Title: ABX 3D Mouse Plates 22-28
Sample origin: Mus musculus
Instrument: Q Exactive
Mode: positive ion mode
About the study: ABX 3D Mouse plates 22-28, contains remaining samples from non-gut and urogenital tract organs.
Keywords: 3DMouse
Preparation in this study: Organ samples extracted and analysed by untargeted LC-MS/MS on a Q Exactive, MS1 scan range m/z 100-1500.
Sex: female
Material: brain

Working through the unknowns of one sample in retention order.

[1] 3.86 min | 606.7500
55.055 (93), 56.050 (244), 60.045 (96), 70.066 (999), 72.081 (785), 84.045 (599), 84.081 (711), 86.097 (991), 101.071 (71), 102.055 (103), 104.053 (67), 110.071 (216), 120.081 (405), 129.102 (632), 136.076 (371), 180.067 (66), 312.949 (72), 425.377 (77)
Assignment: Small ions: 136.076 C8H10NO+, 129.102 C6H13N2O+, 120.081 C8H10N+, 110.071 C5H8N3+, 102.055 C4H8NO2+, 101.071 C4H9N2O+, 86.097 C5H12N+, 84.081 C5H10N+, 84.045 C4H6NO+, 72.081 C4H10N+, 70.066 C4H8N+, 60.045 C2H6NO+, 56.050 C3H6N+, 55.055 C4H7+.

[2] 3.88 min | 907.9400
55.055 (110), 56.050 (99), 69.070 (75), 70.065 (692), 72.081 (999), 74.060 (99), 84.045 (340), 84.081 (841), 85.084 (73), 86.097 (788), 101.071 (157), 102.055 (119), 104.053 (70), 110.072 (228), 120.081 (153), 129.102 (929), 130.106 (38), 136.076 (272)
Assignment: Small ions: 136.076 C8H10NO+, 129.102 C6H13N2O+, 120.081 C8H10N+, 110.072 C5H8N3+, 102.055 C4H8NO2+, 101.071 C4H9N2O+, 86.097 C5H12N+, 84.081 C5H10N+, 84.045 C4H6NO+, 74.060 C3H8NO+, 72.081 C4H10N+, 70.065 C4H8N+, 69.070 C5H9+, 56.050 C3H6N+, 55.055 C4H7+.

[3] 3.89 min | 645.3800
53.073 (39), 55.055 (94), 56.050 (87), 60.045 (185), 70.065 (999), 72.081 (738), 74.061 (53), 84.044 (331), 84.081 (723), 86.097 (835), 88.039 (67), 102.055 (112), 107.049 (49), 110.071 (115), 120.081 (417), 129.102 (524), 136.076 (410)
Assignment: Small ions: 136.076 C8H10NO+, 129.102 C6H13N2O+, 120.081 C8H10N+, 110.071 C5H8N3+, 102.055 C4H8NO2+, 88.039 C3H6NO2+, 86.097 C5H12N+, 84.081 C5H10N+, 84.044 C4H6NO+, 74.061 C3H8NO+, 72.081 C4H10N+, 70.065 C4H8N+, 60.045 C2H6NO+, 56.050 C3H6N+, 55.055 C4H7+. Tentative formulas, best first: C28H57N2O14+ 0.16.

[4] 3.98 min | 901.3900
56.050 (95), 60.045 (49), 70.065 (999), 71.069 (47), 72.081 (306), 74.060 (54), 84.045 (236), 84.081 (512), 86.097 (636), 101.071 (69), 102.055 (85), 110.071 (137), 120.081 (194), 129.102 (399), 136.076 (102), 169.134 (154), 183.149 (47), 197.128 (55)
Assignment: Small ions: 169.134 C9H17N2O+, 136.076 C8H10NO+, 129.102 C6H13N2O+, 120.081 C8H10N+, 110.071 C5H8N3+, 102.055 C4H8NO2+, 101.071 C4H9N2O+, 86.097 C5H12N+, 84.081 C5H10N+, 84.045 C4H6NO+, 74.060 C3H8NO+, 72.081 C4H10N+, 70.065 C4H8N+, 56.050 C3H6N+.

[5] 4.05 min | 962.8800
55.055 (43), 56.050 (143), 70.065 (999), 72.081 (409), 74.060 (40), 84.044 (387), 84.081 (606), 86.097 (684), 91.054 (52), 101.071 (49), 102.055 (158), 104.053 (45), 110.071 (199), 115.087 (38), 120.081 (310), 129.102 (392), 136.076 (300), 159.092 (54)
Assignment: Small ions: 159.092 C10H11N2+, 136.076 C8H10NO+, 129.102 C6H13N2O+, 120.081 C8H10N+, 110.071 C5H8N3+, 102.055 C4H8NO2+, 91.054 C7H7+, 86.097 C5H12N+, 84.081 C5H10N+, 84.044 C4H6NO+, 72.081 C4H10N+, 70.065 C4H8N+, 56.050 C3H6N+.

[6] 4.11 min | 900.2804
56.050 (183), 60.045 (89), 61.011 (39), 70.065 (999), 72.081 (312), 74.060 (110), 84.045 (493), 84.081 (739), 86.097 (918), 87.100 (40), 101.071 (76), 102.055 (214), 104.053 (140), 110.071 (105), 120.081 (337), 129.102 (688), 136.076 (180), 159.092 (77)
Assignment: Small ions: 159.092 C10H11N2+, 136.076 C8H10NO+, 129.102 C6H13N2O+, 120.081 C8H10N+, 110.071 C5H8N3+, 102.055 C4H8NO2+, 101.071 C4H9N2O+, 86.097 C5H12N+, 84.081 C5H10N+, 84.045 C4H6NO+, 74.060 C3H8NO+, 72.081 C4H10N+, 70.065 C4H8N+, 60.045 C2H6NO+, 56.050 C3H6N+.

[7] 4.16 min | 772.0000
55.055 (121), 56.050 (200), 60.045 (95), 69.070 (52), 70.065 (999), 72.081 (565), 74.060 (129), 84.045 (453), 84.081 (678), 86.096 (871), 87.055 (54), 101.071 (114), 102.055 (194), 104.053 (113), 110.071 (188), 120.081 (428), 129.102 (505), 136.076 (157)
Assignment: Small ions: 136.076 C8H10NO+, 129.102 C6H13N2O+, 120.081 C8H10N+, 110.071 C5H8N3+, 102.055 C4H8NO2+, 101.071 C4H9N2O+, 87.055 C3H7N2O+, 86.096 C5H12N+, 84.081 C5H10N+, 84.045 C4H6NO+, 74.060 C3H8NO+, 72.081 C4H10N+, 70.065 C4H8N+, 69.070 C5H9+, 60.045 C2H6NO+, 56.050 C3H6N+, 55.055 C4H7+.

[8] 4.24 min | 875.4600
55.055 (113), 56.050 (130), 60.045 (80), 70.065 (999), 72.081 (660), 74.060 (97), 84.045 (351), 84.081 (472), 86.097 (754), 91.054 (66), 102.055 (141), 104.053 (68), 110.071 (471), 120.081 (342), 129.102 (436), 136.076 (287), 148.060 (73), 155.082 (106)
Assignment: Small ions: 155.082 C7H11N2O2+, 136.076 C8H10NO+, 129.102 C6H13N2O+, 120.081 C8H10N+, 110.071 C5H8N3+, 102.055 C4H8NO2+, 91.054 C7H7+, 86.097 C5H12N+, 84.081 C5H10N+, 84.045 C4H6NO+, 74.060 C3H8NO+, 72.081 C4H10N+, 70.065 C4H8N+, 60.045 C2H6NO+, 56.050 C3H6N+, 55.055 C4H7+.
